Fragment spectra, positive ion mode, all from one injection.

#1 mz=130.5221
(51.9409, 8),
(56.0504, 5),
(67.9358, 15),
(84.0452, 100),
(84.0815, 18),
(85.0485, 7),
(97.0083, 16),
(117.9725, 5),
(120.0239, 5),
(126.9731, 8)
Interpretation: No confident formula. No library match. Elutes at 706 s.

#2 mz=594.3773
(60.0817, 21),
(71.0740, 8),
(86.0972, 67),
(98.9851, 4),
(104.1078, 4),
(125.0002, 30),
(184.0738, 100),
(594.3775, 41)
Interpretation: Probably PC 21:1;O, C29H57NO9P, as [M]+. (p = 0.85). Elutes at 716 s.
Fragment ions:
m/z 60.0817 C3H10N+
m/z 86.0972 C5H12N+
m/z 125.0002 C2H6O4P+
m/z 184.0738 C5H15NO4P+
m/z 594.3775 precursor

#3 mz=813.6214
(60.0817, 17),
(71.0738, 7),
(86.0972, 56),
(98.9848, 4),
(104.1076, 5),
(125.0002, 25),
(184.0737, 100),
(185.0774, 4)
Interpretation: Fragments with one fitting formula: 86.0972 C5H12N+, 60.0817 C3H10N+. No confident formula. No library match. Elutes at 743 s.

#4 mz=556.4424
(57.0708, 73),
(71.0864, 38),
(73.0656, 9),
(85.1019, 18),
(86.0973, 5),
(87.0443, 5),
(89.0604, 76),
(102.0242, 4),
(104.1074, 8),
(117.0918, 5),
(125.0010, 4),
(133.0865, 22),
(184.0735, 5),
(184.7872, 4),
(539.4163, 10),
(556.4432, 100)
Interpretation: Likely Octaethylene glycol monododecyl ether, CCCCCCCCCCCCOCCOCCOCCOCCOCCOCCOCCOCCO or a close isomer (C28H58O9, [M+NH4]+). Likely class: Organooxygen compounds. (p = 0.72). Elutes at 774 s.
Chance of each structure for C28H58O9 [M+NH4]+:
72% Octaethylene glycol monododecyl ether, CCCCCCCCCCCCOCCOCCOCCOCCOCCOCCOCCOCCO
28% none of these
Fragment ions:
m/z 57.0708 C4H9+
m/z 71.0864 C5H11+
m/z 73.0656 C4H9O+
m/z 85.1019 C6H13+
m/z 87.0443 C4H7O2+
m/z 89.0604 C4H9O2+
m/z 117.0918 C6H13O2+
m/z 133.0865 C6H13O3+
m/z 539.4163 C28H59O9+ loss of NH3
m/z 556.4432 precursor

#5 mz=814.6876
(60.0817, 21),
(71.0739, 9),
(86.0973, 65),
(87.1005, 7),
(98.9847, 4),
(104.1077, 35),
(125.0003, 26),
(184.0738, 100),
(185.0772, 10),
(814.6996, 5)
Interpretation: [M+H]+ of SM 42:2;O2, C47H93N2O6P. The selected precursor is its M+1 isotope peak. (p = 0.93). Elutes at 774 s.

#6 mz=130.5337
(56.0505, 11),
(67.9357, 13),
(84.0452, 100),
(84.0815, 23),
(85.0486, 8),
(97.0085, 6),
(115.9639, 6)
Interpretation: No confident formula. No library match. Elutes at 776 s.

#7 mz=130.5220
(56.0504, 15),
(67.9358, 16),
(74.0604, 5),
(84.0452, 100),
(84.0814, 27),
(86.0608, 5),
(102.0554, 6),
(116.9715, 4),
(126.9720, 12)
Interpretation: Reads as inorganic or metal-containing ion. A better scan would help confirm this. (p = 0.78). Elutes at 777 s.

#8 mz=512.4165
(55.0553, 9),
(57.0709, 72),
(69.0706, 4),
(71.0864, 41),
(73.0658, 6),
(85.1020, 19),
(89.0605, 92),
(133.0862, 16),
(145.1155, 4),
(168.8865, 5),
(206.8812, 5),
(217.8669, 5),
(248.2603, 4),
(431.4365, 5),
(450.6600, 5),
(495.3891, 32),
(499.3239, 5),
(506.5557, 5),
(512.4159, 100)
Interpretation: [M+NH4]+ of C26H54O8; a weak lead is Dodecylheptaglycol, CCCCCCCCCCCCOCCOCCOCCOCCOCCOCCOCCO or something close to it. Likely class: Organooxygen compounds. (p = 0.52). Elutes at 780 s.
Chance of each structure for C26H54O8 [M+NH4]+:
52% Dodecylheptaglycol, CCCCCCCCCCCCOCCOCCOCCOCCOCCOCCOCCO
48% none of these
Fragment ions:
m/z 55.0553 C4H7+
m/z 57.0709 C4H9+
m/z 69.0706 C5H9+
m/z 71.0864 C5H11+
m/z 73.0658 C4H9O+
m/z 85.1020 C6H13+
m/z 89.0605 C4H9O2+
m/z 133.0862 C6H13O3+
m/z 512.4159 precursor

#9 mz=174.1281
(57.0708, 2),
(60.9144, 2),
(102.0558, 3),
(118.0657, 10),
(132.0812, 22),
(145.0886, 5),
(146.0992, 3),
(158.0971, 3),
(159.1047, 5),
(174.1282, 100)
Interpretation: Likely 2,2,4-Trimethyl-1,2-dihydroquinoline, CC1=CC(C)(C)Nc2ccccc21 or a close isomer (C12H15N, [M+H]+). Likely class: Quinolines and derivatives. (p = 0.85). Elutes at 793 s.
Chance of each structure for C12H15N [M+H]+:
45% 2,2,4-Trimethyl-1,2-dihydroquinoline, CC1=CC(C)(C)Nc2ccccc21
55% none of these
Fragment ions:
m/z 57.0708 C4H9+
m/z 118.0657 C8H8N+ loss of C4H8
m/z 132.0812 C9H10N+ loss of C3H6
m/z 145.0886 C10H11N+•
m/z 158.0971 C11H12N+ loss of CH4
m/z 159.1047 C11H13N+•
m/z 174.1282 precursor

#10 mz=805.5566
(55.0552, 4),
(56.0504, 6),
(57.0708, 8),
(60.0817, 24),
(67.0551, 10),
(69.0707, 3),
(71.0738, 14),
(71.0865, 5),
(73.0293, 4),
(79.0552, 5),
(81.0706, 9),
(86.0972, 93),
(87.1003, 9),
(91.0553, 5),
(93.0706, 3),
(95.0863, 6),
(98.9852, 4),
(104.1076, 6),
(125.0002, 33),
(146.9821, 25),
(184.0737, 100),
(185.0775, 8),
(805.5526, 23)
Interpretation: Probably PC 38:7, C46H78NO8P, as [M+H]+. The selected precursor is its M+1 isotope peak. (p = 0.88). Elutes at 807 s.

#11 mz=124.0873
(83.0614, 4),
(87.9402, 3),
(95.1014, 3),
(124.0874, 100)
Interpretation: Best ion formula, uncertain: C6H10N3+. Elutes at 810 s.

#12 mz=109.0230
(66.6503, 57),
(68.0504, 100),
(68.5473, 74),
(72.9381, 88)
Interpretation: Reads as inorganic or metal-containing ion. A better scan would help confirm this. (p = 0.78). Elutes at 812 s.

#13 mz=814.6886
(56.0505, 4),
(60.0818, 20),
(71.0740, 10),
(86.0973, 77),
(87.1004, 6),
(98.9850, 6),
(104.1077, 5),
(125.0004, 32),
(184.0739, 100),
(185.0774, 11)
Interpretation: [M+H]+ of SM 42:2;O2, C47H93N2O6P. The selected precursor is its M+1 isotope peak. (p = 0.93). Elutes at 828 s.

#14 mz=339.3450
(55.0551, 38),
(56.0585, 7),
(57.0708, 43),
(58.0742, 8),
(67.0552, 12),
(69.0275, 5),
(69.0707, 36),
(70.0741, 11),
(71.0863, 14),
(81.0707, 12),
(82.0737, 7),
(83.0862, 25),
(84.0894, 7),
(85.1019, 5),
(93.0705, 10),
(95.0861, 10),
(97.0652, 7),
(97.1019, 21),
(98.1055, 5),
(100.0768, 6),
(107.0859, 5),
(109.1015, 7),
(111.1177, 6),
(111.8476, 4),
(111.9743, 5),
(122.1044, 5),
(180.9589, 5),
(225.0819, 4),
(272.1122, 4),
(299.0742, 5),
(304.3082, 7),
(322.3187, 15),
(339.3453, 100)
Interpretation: [M+H]+ of FA 22:1 amide, C22H43NO. The selected precursor is its M+1 isotope peak. (p = 0.91). Elutes at 849 s.

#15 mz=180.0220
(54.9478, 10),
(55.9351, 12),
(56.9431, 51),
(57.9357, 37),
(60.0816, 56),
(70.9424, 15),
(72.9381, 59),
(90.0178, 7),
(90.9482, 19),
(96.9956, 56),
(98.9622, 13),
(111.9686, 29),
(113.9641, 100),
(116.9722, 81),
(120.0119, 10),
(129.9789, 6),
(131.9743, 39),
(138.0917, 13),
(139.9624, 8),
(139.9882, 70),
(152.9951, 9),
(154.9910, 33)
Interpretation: Reads as inorganic or metal-containing ion. (p = 0.80). Elutes at 857 s.

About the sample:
Organism: Mus musculus domesticus
Acquired on: Q Exactive
Material: serum
Data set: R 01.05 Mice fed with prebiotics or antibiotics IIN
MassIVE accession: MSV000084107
